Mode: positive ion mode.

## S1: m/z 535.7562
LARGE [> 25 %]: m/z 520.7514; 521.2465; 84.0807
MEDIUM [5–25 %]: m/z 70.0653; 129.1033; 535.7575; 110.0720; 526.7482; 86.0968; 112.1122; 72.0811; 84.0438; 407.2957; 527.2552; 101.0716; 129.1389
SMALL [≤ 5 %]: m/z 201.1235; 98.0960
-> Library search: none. Formula: undetermined. By mass alone: 129.1389 C7H17N2+, 112.1122 C7H14N+, 101.0716 C4H9N2O+, 86.0968 C5H12N+, 84.0807 C5H10N+, 72.0811 C4H10N+, 70.0653 C4H8N+. Often a marker: 84.0807 (lysine or pipecolate immonium), 70.0653 (proline immonium); isomers are possible. RT 4.4 min. Energy setting: 32.

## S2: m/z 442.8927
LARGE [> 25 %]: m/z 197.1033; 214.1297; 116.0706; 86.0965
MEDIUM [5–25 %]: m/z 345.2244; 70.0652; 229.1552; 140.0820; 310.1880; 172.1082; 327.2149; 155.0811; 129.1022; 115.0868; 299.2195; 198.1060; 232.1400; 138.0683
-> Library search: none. Formula: undetermined. By mass alone: 172.1082 C7H14N3O2+, 140.0820 C6H10N3O+, 129.1022 C6H13N2O+, 116.0706 C5H10NO2+, 115.0868 C5H11N2O+, 86.0965 C5H12N+, 70.0652 C4H8N+. Often a marker: 86.0965 (leucine or isoleucine immonium); isomers are possible. The spectrum may be mixed. RT 4.4 min. Energy setting: 32.

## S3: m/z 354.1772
LARGE [> 25 %]: m/z 60.0447 [C2H6NO+]; 84.0808 [C5H10N+]; 354.1748 [C15H24N5O5+ (precursor)]; 129.1024 [C6H13N2O+]; 84.0444 [C4H6NO+]; 70.0651 [C4H8N+]
MEDIUM [5–25 %]: m/z 102.0549 [C4H8NO2+]; 222.1238 [C11H16N3O2+]; 279.1472; 86.0970 [C5H12N+]; 112.0874 [C5H10N3+]; 171.0772 [C7H11N2O3+]; 301.1540; 115.0869 [C5H11N2O+]; 74.0598 [C3H8NO+]; 168.1139 [C8H14N3O+]; 110.0712 [C5H8N3+]; 352.2003
-> Best ion formula, uncertain: C15H24N5O5+. Estimated probability 0.53. The spectrum may be mixed. RT 4.4 min. Energy setting: 32.

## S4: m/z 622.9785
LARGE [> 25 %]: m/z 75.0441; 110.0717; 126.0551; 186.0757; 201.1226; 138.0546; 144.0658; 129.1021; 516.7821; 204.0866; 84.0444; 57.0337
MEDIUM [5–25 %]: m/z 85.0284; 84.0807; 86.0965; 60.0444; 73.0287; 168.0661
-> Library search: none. Formula: undetermined. By mass alone: 168.0661 C8H10NO3+, 144.0658 C6H10NO3+, 129.1021 C6H13N2O+, 126.0551 C6H8NO2+, 110.0717 C5H8N3+, 86.0965 C5H12N+, 85.0284 C4H5O2+, 84.0807 C5H10N+, 84.0444 C4H6NO+, 75.0441 C3H7O2+, 73.0287 C3H5O2+, 60.0444 C2H6NO+, 57.0337 C3H5O+. Often a marker: 110.0717 (histidine immonium), 86.0965 (leucine or isoleucine immonium), 84.0807 (lysine or pipecolate immonium); isomers are possible. RT 4.4 min. Energy setting: 32.

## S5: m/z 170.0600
LARGE [> 25 %]: m/z 170.0601 [C11H8NO+ (precursor)]
MEDIUM [5–25 %]: m/z 142.0653 [C10H8N+ (CO lost)]; 115.0543 [C9H7+ (C2HNO lost)]
-> Ion formula C11H8NO+; adduct and structure open. Estimated probability 1.00. RT 4.5 min. Energy setting: 32.
Candidates, with the chance of each: 3-amino-2-naphthoic acid, Nc1cc2ccccc2cc1C(=O)O as [M+H-H2O]+, p=0.13; Indoleacrylic acid, O=C(O)C=Cc1c[nH]c2ccccc12 as [M+H-H2O]+, p=0.04; pyrrolo[1,2-a]indol-4-one, O=C1c2ccccc2-n2cccc21 as [M+H]+, p=0.04; 2H-indeno[1,2-c]pyrrol-4-one, O=C1c2ccccc2-c2c[nH]cc21 as [M+H]+, p=0.03; 1H-indeno[1,2-b]pyrrol-4-one, O=C1c2ccccc2-c2[nH]ccc21 as [M+H]+, p=0.03; something else, p=0.73

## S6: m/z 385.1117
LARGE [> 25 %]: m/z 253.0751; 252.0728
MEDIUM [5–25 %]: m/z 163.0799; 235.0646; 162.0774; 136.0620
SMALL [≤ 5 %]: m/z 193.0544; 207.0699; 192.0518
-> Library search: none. Formula: undetermined. By mass alone: 162.0774 C7H8N5+, 136.0620 C5H6N5+. The spectrum may be mixed. RT 4.5 min. Energy setting: 32.

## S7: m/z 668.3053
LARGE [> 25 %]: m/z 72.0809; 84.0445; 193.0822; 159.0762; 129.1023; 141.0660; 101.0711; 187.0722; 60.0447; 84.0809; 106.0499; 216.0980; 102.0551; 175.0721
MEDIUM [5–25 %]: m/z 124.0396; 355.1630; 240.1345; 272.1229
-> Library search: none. Tentative formulas, best first: C35H43N5NaO7+ 0.11. By mass alone: 159.0762 C6H11N2O3+, 141.0660 C6H9N2O2+, 129.1023 C6H13N2O+, 124.0396 C6H6NO2+, 106.0499 C3H8NO3+, 102.0551 C4H8NO2+, 101.0711 C4H9N2O+, 84.0809 C5H10N+, 84.0445 C4H6NO+, 72.0809 C4H10N+, 60.0447 C2H6NO+. Often a marker: 84.0809 (lysine or pipecolate immonium), 84.0445 (glutamate or glutamine fragment); isomers are possible. RT 4.5 min. Energy setting: 32.

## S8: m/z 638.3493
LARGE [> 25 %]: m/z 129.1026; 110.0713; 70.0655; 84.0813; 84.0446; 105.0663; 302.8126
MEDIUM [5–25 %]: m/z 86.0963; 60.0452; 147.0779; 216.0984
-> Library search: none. Tentative formulas, best first: C28H52N3O13+ 0.09. By mass alone: 129.1026 C6H13N2O+, 110.0713 C5H8N3+, 105.0663 C3H9N2O2+, 86.0963 C5H12N+, 84.0813 C5H10N+, 84.0446 C4H6NO+, 70.0655 C4H8N+. Often a marker: 110.0713 (histidine immonium), 86.0963 (leucine or isoleucine immonium), 84.0813 (lysine or pipecolate immonium); isomers are possible. RT 4.5 min. Energy setting: 32.

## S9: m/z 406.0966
LARGE [> 25 %]: m/z 274.0546 [C9H9N5NaO4+]; 406.0937 [C14H17N5NaO8+ (precursor)]
MEDIUM [5–25 %]: m/z 158.0435; 256.0427 [C8H11NNaO7+]
-> [M+Na]+ of C14H17N5O8, probably S-N6-succinyladenosine, O=C(O)CC(Nc1ncnc2c1ncn2C1OC(CO)C(O)C1O)C(=O)O. Estimated probability 0.87. RT 4.5 min. Energy setting: 32.
Candidates for C14H17N5O8 [M+Na]+, with the chance of each: S-N6-succinyladenosine, O=C(O)CC(Nc1ncnc2c1ncn2C1OC(CO)C(O)C1O)C(=O)O, p=0.87; something else, p=0.13

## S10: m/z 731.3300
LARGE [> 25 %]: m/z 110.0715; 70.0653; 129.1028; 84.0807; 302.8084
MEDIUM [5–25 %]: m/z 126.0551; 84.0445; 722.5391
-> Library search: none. Tentative formulas, best first: C40H51N4O5S2+ 0.18. By mass alone: 129.1028 C6H13N2O+, 126.0551 C6H8NO2+, 110.0715 C5H8N3+, 84.0807 C5H10N+, 84.0445 C4H6NO+, 70.0653 C4H8N+. Often a marker: 110.0715 (histidine immonium), 84.0807 (lysine or pipecolate immonium), 84.0445 (glutamate or glutamine fragment); isomers are possible. RT 4.5 min. Energy setting: 32.

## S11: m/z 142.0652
LARGE [> 25 %]: m/z 142.0652 [C10H8N+ (precursor)]; 115.0543 [C9H7+ (HCN lost)]
SMALL [≤ 5 %]: m/z 81.0107
-> Ion formula C10H8N+; adduct and structure open. A better scan would help confirm this. Estimated probability 0.95. RT 4.5 min. Energy setting: 32.

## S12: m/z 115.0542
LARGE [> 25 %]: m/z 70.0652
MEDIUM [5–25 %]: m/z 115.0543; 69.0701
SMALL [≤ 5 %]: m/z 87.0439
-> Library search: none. Formula: undetermined. RT 4.5 min. Energy setting: 32.

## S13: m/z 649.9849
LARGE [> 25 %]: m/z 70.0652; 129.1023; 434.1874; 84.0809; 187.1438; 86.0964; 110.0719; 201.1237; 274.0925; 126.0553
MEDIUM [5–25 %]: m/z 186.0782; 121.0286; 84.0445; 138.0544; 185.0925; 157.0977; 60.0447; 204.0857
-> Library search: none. Formula: undetermined. By mass alone: 157.0977 C7H13N2O2+, 129.1023 C6H13N2O+, 126.0553 C6H8NO2+, 86.0964 C5H12N+, 84.0809 C5H10N+, 84.0445 C4H6NO+, 70.0652 C4H8N+, 60.0447 C2H6NO+. Often a marker: 86.0964 (leucine or isoleucine immonium), 84.0809 (lysine or pipecolate immonium), 84.0445 (glutamate or glutamine fragment); isomers are possible. The spectrum may be mixed. RT 4.5 min. Energy setting: 32.

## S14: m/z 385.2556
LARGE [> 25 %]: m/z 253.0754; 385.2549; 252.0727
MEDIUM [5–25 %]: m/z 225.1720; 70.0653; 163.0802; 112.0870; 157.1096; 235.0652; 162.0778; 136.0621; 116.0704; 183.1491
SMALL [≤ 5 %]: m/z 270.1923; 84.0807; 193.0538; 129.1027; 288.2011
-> Best ion formula, uncertain: C17H33N6O4+. Much of the strong signal is not assigned to this ion. The spectrum may be mixed. RT 4.5 min. Energy setting: 32.

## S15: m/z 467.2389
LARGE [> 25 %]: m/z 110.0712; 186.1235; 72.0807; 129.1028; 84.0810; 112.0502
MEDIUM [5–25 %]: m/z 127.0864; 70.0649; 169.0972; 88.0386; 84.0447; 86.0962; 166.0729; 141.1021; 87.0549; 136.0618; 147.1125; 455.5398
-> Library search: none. Formula: undetermined. By mass alone: 169.0972 C8H13N2O2+, 147.1125 C6H15N2O2+, 141.1021 C7H13N2O+, 136.0618 C5H6N5+, 129.1028 C6H13N2O+, 127.0864 C6H11N2O+, 112.0502 C4H6N3O+, 110.0712 C5H8N3+, 87.0549 C3H7N2O+, 86.0962 C5H12N+, 84.0810 C5H10N+, 84.0447 C4H6NO+, 72.0807 C4H10N+, 70.0649 C4H8N+. Often a marker: 110.0712 (histidine immonium), 84.0810 (lysine or pipecolate immonium), 84.0447 (glutamate or glutamine fragment); isomers are possible. RT 4.5 min. Energy setting: 32.

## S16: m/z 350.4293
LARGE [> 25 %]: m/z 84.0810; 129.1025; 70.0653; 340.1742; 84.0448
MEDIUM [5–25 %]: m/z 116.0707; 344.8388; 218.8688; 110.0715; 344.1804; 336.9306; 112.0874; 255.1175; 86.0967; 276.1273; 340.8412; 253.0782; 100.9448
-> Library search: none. Formula: undetermined. By mass alone: 129.1025 C6H13N2O+, 116.0707 C5H10NO2+, 110.0715 C5H8N3+, 86.0967 C5H12N+, 84.0810 C5H10N+, 84.0448 C4H6NO+, 70.0653 C4H8N+. Often a marker: 110.0715 (histidine immonium), 84.0810 (lysine or pipecolate immonium), 84.0448 (glutamate or glutamine fragment); isomers are possible. The spectrum may be mixed. RT 4.5 min. Energy setting: 32.

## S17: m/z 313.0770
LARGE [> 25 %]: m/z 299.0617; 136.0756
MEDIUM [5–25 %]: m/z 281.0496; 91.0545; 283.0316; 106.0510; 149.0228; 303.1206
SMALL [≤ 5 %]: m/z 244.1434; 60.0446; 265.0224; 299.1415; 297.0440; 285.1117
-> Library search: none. Formula: undetermined. By mass alone: 91.0545 C7H7+. Often a marker: 91.0545 (benzyl or tropylium); isomers are possible. RT 4.5 min. Energy setting: 32.

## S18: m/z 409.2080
LARGE [> 25 %]: m/z 129.1023 [C6H13N2O+]; 84.0808 [C5H10N+]; 70.0652 [C4H8N+]; 84.0444 [C4H6NO+]; 148.0604 [C5H10NO4+]; 86.0965 [C5H12N+]
MEDIUM [5–25 %]: m/z 102.0551 [C4H8NO2+]; 130.0500 [C5H8NO3+]; 240.1336 [C11H18N3O3+]; 197.1033 [C8H13N4O2+]; 222.1248; 228.1350 [C10H18N3O3+]; 214.1284; 391.7166; 235.0908; 112.0882; 157.0970 [C7H13N2O2+]; 60.0444 [C2H6NO+]
-> Best ion formula, uncertain: C19H29N4O6+. Estimated probability 0.59. The spectrum may be mixed. RT 4.6 min. Energy setting: 32.

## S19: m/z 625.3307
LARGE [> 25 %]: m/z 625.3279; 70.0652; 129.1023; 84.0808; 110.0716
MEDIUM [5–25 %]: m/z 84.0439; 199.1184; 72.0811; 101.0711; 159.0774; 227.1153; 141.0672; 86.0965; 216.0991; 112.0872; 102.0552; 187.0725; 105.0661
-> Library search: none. Formula: undetermined. By mass alone: 129.1023 C6H13N2O+, 112.0872 C5H10N3+, 110.0716 C5H8N3+, 105.0661 C3H9N2O2+, 102.0552 C4H8NO2+, 101.0711 C4H9N2O+, 86.0965 C5H12N+, 84.0808 C5H10N+, 84.0439 C4H6NO+, 72.0811 C4H10N+, 70.0652 C4H8N+. Often a marker: 110.0716 (histidine immonium), 86.0965 (leucine or isoleucine immonium), 84.0808 (lysine or pipecolate immonium); isomers are possible. RT 4.6 min. Energy setting: 32.

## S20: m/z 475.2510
LARGE [> 25 %]: m/z 86.0966 [C5H12N+]; 110.0715 [C5H8N3+]; 129.1028 [C6H13N2O+]; 216.0992; 84.0810 [C5H10N+]; 260.1624; 84.0446 [C4H6NO+]; 243.1371 [C14H17N3O+•]; 242.1517; 70.0649 [C4H8N+]; 105.0660 [C3H9N2O2+]; 344.1643; 60.0447 [C2H6NO+]; 113.9480
MEDIUM [5–25 %]: m/z 65.9958; 201.7668; 159.0776
-> Ion C19H35N6O8+, likely [M+H]+ of C19H34N6O8; structure open. A better scan would help confirm this. Estimated probability 0.92. The spectrum may be mixed. RT 4.6 min. Energy setting: 32.
Candidates for C19H34N6O8 [M+H]+, with the chance of each: CC(C)CC(NC(=O)C(CCC(N)=O)NC(=O)C(CCC(N)=O)NC(=O)C(N)CO)C(=O)O (in silico), p=0.12; something else, p=0.88

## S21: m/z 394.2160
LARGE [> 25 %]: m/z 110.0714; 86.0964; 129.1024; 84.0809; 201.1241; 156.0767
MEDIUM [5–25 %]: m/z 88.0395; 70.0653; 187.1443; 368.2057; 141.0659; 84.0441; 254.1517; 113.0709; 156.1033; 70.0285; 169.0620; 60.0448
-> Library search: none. Tentative formulas, best first: C20H32N3O3S+ 0.54. If right, neutral C20H31N3O3S, [M+H]+. Assuming C20H32N3O3S+: fragment formulas: 201.1241 C9H17N2O3+, 187.1443 C9H19N2O2+, 156.0767 C6H10N3O2+, 141.0659 C6H9N2O2+, 129.1024 C6H13N2O+, 113.0709 C5H9N2O+, 110.0714 C5H8N3+, 88.0395 C3H6NO2+, 86.0964 C5H12N+, 84.0809 C5H10N+, 84.0441 C4H6NO+, 70.0653 C4H8N+, 70.0285 C3H4NO+, 60.0448 C2H6NO+. The spectrum may be mixed. RT 4.6 min. Energy setting: 32.

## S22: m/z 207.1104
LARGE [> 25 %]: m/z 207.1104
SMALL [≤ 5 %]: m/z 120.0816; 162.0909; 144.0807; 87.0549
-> Ion formula C9H16N2NaO2+; adduct and structure open. Another ion of the same compound would help confirm this. RT 4.6 min. Energy setting: 32.

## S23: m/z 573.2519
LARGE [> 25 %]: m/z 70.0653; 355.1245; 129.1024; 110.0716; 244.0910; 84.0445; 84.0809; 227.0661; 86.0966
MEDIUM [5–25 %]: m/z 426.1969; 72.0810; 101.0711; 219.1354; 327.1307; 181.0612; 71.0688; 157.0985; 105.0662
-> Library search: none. Tentative formulas, best first: C23H37N6O11+ 0.55. If right, neutral C23H36N6O11, [M+H]+. Assuming C23H37N6O11+: main product ions: 426.1969 C17H32NO11+, 327.1307 C13H19N4O6+, 227.0661 C9H11N2O5+, 219.1354 C10H15N6+, 181.0612 C8H9N2O3+, 129.1024 C6H13N2O+, 110.0716 C5H8N3+, 105.0662 C3H9N2O2+, 101.0711 C4H9N2O+, 86.0966 C5H12N+, 84.0809 C5H10N+, 84.0445 C4H6NO+, 72.0810 C4H10N+, 70.0653 C4H8N+. RT 4.6 min. Energy setting: 32.

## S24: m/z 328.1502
LARGE [> 25 %]: m/z 116.0706 [C5H10NO2+]
MEDIUM [5–25 %]: m/z 70.0653 [C4H8N+]; 211.1078 [C10H15N2O3+]; 140.0703 [C7H10NO2+]; 185.0921 [C8H13N2O3+]; 328.1496 [C14H22N3O6+ (precursor)]; 193.0967 [C10H13N2O2+]; 86.0965 [C5H12N+]; 264.1335 [C13H18N3O3+ (CH2O2 + H2O lost)]; 141.1024 [C7H13N2O+]; 88.0391 [C3H6NO2+]
SMALL [≤ 5 %]: m/z 239.1033 [C11H15N2O4+ (C3H7NO2 lost)]; 213.0885; 74.0599 [C3H8NO+]; 84.0445 [C4H6NO+]
-> Ion C14H22N3O6+, likely [M+H]+ of C14H21N3O6; structure open. Estimated probability 0.88. RT 4.6 min. Energy setting: 32.
Candidates, with the chance of each: CC(O)C(NC(=O)C1CCC(=O)N1)C(=O)N1CCCC1C(=O)O as [M+H]+ (in silico), p=0.16; Glu-Thr-Pro, CC(O)C(NC(=O)C(N)CCC(=O)O)C(=O)N1CCCC1C(=O)O as [M+H-H2O]+, p=0.05; something else, p=0.79

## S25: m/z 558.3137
LARGE [> 25 %]: m/z 229.1543 [C11H21N2O3+]; 116.0706 [C5H10NO2+]; 86.0966 [C5H12N+]
MEDIUM [5–25 %]: m/z 110.0710 [C5H8N3+]; 70.0654 [C4H8N+]; 84.0444 [C4H6NO+]; 84.0808 [C5H10N+]; 129.1019 [C6H13N2O+]
SMALL [≤ 5 %]: m/z 159.0925 [C10H11N2+]; 302.7695; 439.8062
-> Tentatively CCC(C)C(NC(=O)C(CC(=O)O)NC(=O)C(CC(C)C)NC(=O)C1CCCN1C(=O)C(N)C(C)O)C(=O)O or a related isomer (C25H43N5O9, [M+H]+). Estimated probability 0.52. RT 4.6 min. Energy setting: 32.

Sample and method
Species: Homo sapiens
Mass spectrometer: Thermo Q Exactive HF-X Orbitrap
Study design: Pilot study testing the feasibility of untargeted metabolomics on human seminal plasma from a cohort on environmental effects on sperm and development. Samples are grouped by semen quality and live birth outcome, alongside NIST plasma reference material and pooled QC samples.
Material: seminal plasma
Birth outcome: Live birth
Clinical group: normal semen quality
Sample metadata: seminal quality: NSQ
Project: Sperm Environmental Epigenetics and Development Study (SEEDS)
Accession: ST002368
